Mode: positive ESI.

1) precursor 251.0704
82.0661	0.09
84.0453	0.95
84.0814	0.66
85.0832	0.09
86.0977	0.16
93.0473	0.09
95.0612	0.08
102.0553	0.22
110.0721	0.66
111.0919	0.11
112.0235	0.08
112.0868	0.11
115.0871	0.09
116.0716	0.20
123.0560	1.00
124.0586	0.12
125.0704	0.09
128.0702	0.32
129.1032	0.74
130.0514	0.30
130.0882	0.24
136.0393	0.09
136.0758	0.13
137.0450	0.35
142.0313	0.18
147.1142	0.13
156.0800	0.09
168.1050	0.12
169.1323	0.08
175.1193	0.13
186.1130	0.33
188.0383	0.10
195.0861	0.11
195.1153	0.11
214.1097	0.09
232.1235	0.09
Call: Tentatively gamma-Glutamylcysteine, NC(CCC(=O)NC(CS)C(=O)O)C(=O)O or a related isomer (C8H14N2O5S, [M+H]+). Likely class: Carboxylic acids and derivatives. tR 51 s.
Possible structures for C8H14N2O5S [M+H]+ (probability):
gamma-Glutamylcysteine, NC(CCC(=O)NC(CS)C(=O)O)C(=O)O (38%)
glutamylcysteine, NC(CCC(=O)O)C(=O)NC(CS)C(=O)O (13%)
Cys-Glu, NC(CS)C(=O)NC(CCC(=O)O)C(=O)O (4%)
not listed (45%)
Peak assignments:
82.0661: C5H8N+
84.0453: C4H6NO+
84.0814: C5H10N+
86.0977: C5H12N+
95.0612: C5H7N2+
102.0553: C4H8NO2+
111.0919: C6H11N2+
115.0871: C5H11N2O+
116.0716: C5H10NO2+
123.0560: C6H7N2O+
128.0702: C6H10NO2+
129.1032: C6H13N2O+
130.0514: C5H8NO3+
136.0393: C7H6NO2+
136.0758: C8H10NO+
137.0450: C4H9O5+
147.1142: C6H15N2O2+
188.0383: C7H10NO3S+ loss of CH5NO2

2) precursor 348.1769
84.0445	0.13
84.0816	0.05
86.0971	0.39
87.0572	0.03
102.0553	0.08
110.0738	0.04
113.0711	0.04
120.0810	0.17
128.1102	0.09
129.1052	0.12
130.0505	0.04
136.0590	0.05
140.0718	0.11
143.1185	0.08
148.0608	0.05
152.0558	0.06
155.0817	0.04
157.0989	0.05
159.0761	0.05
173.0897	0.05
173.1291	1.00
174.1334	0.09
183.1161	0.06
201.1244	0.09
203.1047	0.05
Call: Likely formula C14H25N3O7 ([M+H]+, ion C14H26N3O7+). Likely class: Polypeptides. tR 84 s.
Possible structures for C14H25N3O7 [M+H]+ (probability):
Leu-Ser-Glu, CC(C)CC(N)C(=O)NC(CO)C(=O)NC(CCC(=O)O)C(=O)O (17%)
not listed (83%)
Peak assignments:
84.0445: C4H6NO+
84.0816: C5H10N+
86.0971: C5H12N+
102.0553: C4H8NO2+
120.0810: C8H10N+
130.0505: C5H8NO3+
140.0718: C7H10NO2+
143.1185: C7H15N2O+
148.0608: C5H10NO4+
152.0558: C4H10NO5+
155.0817: C7H11N2O2+
173.1291: C8H17N2O2+
201.1244: C9H17N2O3+
203.1047: C8H15N2O4+

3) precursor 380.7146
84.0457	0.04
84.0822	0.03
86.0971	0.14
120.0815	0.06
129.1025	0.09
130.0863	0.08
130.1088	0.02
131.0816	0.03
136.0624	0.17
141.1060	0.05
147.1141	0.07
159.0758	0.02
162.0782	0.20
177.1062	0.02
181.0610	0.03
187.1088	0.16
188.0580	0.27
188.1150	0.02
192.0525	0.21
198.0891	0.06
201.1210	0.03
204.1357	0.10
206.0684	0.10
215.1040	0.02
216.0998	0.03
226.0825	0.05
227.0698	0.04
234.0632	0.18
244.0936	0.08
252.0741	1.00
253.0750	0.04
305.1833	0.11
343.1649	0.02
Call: Low-mass fragments fit 120.0815 C8H10N+, 86.0971 C5H12N+. No confident formula. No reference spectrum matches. tR 124 s.

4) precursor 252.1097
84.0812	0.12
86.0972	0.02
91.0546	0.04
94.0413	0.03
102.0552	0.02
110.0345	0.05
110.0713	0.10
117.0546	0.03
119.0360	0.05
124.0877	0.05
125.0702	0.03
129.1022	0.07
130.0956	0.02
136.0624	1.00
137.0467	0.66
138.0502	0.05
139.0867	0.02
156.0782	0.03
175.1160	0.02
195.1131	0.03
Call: Tentatively Deoxyadenosine, Nc1ncnc2c1ncn2C1CC(O)C(CO)O1 (C10H13N5O3, [M+H]+). tR 62 s.
Possible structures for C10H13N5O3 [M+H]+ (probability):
Deoxyadenosine, Nc1ncnc2c1ncn2C1CC(O)C(CO)O1 (57%)
5'-deoxyadenosine, CC1OC(n2cnc3c(N)ncnc32)C(O)C1O (4%)
cordycepin, Nc1ncnc2c1ncn2C1OC(CO)CC1O (4%)
not listed (35%)
Peak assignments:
84.0812: C5H10N+
110.0345: C4H4N3O+
110.0713: C5H8N3+
119.0360: C5H3N4+
124.0877: C6H10N3+
136.0624: C5H6N5+
137.0467: C5H5N4O+

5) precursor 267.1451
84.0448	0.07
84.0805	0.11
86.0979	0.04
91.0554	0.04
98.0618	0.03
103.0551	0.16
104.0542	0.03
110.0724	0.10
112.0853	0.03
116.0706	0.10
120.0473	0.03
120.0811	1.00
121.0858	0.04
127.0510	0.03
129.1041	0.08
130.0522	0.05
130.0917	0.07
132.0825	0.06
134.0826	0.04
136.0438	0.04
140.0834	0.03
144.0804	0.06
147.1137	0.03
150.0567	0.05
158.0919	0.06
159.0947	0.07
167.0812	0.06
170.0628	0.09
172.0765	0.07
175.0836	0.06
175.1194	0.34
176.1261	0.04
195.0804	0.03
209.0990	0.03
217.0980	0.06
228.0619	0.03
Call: Low-mass fragments fit 120.0811 C8H10N+, 116.0706 C5H10NO2+, 84.0805 C5H10N+, 84.0448 C4H6NO+. Possible markers: 120.0811 (phenylalanine immonium). Formula candidates: C12H19N4O3+ 0.17. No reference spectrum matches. tR 104 s.

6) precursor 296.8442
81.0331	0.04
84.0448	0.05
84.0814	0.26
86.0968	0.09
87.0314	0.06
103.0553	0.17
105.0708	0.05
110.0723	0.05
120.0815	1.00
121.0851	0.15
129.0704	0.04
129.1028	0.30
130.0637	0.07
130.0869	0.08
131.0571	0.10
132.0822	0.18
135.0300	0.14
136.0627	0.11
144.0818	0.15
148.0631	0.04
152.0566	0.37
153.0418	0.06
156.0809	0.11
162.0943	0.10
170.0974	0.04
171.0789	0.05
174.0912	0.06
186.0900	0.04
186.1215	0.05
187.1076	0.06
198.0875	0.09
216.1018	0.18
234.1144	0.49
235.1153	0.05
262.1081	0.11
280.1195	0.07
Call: Low-mass fragments fit 86.0968 C5H12N+, 84.0814 C5H10N+, 84.0448 C4H6NO+. Possible markers: 84.0814 (lysine or pipecolate immonium). No confident formula. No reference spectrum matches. tR 92 s.

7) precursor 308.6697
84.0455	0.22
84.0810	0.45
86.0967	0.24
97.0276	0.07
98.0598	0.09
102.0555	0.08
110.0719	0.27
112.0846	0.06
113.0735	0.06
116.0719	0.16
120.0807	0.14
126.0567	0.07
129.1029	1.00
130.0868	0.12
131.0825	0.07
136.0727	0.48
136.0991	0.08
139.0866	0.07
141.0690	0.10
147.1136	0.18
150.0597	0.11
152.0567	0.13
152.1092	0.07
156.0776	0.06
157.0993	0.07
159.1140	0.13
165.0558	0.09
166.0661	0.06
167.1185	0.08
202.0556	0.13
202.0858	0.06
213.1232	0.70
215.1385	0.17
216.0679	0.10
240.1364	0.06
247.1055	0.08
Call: Low-mass fragments fit 102.0555 C4H8NO2+, 86.0967 C5H12N+, 84.0810 C5H10N+, 84.0455 C4H6NO+. Possible markers: 86.0967 (leucine or isoleucine immonium), 84.0810 (lysine or pipecolate immonium), 84.0455 (glutamate or glutamine fragment). No confident formula. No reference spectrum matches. tR 69 s.

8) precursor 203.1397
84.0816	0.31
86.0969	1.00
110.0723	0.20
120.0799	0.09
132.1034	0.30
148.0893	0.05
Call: Tentatively Ala-Leu, CC(C)CC(NC(=O)C(C)N)C(=O)O or a related isomer (C9H18N2O3, [M+H]+). Likely class: Carboxylic acids and derivatives. tR 97 s.
Possible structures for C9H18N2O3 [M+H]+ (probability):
Ala-Leu, CC(C)CC(NC(=O)C(C)N)C(=O)O (52%)
Ala-Ile, CCC(C)C(NC(=O)C(C)N)C(=O)O (10%)
not listed (38%)
Peak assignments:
84.0816: C5H10N+
86.0969: C5H12N+
132.1034: C6H14NO2+ loss of C3H5NO

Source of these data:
Organism: Kyphosus
Instrument: maXis
Preparation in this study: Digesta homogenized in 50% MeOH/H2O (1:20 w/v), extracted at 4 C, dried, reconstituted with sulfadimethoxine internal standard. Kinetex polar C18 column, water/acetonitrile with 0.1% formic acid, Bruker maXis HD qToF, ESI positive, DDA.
This injection: extract: 50% MeOH/H2O; material: gut digesta; gut section: pyloric caeca; method: polar C18, ESI positive, DDA, maXis HD
Dataset: Fishgut Samples from Kona June 2019
